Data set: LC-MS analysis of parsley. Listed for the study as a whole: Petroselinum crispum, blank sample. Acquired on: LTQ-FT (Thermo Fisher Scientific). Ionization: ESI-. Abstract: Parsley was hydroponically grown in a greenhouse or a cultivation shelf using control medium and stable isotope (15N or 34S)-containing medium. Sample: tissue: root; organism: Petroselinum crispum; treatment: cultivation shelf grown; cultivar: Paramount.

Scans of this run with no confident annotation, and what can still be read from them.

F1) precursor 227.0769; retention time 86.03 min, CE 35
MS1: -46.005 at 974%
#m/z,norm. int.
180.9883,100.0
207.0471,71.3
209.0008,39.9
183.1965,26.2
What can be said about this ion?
Tentative composition C7H15O8-. This ion alone may not settle the call. Some main peaks are unassigned, so the spectrum may be mixed.

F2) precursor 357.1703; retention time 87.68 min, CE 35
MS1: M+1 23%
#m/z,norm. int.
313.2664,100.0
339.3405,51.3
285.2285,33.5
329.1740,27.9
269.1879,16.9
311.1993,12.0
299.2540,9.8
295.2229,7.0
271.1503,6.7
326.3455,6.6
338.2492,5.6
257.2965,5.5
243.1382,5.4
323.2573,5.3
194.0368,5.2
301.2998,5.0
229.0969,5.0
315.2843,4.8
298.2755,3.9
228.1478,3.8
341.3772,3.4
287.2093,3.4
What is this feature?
Tentative composition C21H25O5-. Some main peaks are unassigned, so the spectrum may be mixed.

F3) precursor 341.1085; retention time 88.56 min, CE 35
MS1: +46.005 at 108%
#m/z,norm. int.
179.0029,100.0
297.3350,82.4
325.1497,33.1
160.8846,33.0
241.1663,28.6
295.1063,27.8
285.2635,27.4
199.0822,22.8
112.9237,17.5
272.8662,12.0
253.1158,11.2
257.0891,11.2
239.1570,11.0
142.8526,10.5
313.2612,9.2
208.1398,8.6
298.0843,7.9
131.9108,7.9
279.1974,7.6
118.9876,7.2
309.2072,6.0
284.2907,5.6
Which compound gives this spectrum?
Tentative composition C12H21O11-. Some main peaks are unassigned, so the spectrum may be mixed.

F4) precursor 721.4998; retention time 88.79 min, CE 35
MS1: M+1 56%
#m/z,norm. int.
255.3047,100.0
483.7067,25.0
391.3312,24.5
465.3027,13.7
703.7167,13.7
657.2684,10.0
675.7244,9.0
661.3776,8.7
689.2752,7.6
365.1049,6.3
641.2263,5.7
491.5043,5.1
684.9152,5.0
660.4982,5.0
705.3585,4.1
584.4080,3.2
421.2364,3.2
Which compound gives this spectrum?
Tentative composition C38H74O10P-. A better scan would help confirm this. Confidence 0.83.
Peaks:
- m/z 255.3047 C18H39-

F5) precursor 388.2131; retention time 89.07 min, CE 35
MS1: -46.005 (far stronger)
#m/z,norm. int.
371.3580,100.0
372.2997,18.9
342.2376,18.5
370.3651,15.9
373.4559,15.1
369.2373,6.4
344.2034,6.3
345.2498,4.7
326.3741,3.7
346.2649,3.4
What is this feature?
Tentative composition C22H30NO5-. This ion alone may not settle the call. Some main peaks are unassigned, so the spectrum may be mixed.

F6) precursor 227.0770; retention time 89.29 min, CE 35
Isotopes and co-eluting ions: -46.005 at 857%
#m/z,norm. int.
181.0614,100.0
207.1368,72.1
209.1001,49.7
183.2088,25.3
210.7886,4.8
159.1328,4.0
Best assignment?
Tentative composition C7H15O8-. This ion alone may not settle the call. Some main peaks are unassigned, so the spectrum may be mixed.

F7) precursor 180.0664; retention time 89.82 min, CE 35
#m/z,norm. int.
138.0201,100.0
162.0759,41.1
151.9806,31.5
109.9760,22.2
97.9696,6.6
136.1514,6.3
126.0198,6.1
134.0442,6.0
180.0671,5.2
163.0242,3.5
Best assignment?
Precursor loses C3H6 to 138.0201.

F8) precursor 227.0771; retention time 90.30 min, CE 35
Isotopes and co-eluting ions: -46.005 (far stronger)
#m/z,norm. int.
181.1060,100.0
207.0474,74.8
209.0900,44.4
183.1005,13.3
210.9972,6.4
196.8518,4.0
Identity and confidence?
Tentative composition C7H15O8-. This ion alone may not settle the call. Some main peaks are unassigned, so the spectrum may be mixed.

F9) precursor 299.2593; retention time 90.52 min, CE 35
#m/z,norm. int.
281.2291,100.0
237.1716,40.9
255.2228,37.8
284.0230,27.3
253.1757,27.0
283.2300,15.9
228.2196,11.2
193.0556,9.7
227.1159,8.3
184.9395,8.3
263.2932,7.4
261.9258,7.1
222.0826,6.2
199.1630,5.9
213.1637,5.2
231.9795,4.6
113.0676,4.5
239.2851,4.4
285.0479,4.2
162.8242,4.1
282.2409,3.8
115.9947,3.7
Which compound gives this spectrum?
Tentative composition C18H35O3-. Some main peaks are unassigned, so the spectrum may be mixed.

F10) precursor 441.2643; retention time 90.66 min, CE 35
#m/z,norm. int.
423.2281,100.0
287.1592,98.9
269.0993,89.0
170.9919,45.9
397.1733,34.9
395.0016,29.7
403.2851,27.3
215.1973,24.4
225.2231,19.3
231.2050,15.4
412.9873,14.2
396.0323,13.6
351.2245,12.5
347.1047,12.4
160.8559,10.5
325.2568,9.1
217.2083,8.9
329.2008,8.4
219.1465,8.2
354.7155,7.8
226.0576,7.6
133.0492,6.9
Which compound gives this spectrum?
Tentative composition C27H37O5-. Some main peaks are unassigned, so the spectrum may be mixed. The spectrum may be mixed.

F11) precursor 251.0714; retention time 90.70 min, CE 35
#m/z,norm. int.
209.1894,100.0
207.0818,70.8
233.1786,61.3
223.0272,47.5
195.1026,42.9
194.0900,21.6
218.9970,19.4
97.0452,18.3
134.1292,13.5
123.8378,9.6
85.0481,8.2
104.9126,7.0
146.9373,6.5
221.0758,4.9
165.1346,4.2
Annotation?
Precursor loses CO2 to 207.0818. The spectrum may be mixed.

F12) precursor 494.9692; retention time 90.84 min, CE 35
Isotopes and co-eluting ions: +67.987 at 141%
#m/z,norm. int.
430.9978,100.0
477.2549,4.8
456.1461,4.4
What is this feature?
Formula candidates: C10H13N2O17P2- 0.11.

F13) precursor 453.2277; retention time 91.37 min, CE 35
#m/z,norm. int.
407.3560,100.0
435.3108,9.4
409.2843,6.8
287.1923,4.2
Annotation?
Tentative composition C27H33O6-. This ion alone may not settle the call. Some main peaks are unassigned, so the spectrum may be mixed. The spectrum may be mixed.

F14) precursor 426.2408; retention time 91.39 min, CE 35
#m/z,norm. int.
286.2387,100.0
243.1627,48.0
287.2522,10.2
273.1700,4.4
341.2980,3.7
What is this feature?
Formula candidates: C22H37NO5P- 0.76. Top candidate: [M-H]- of C22H38NO5P.

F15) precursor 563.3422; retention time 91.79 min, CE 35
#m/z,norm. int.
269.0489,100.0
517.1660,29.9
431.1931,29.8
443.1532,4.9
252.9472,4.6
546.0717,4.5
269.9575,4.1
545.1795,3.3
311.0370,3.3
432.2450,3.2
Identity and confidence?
Formula candidates: C22H52N4O10P- 0.43. The spectrum may be mixed.
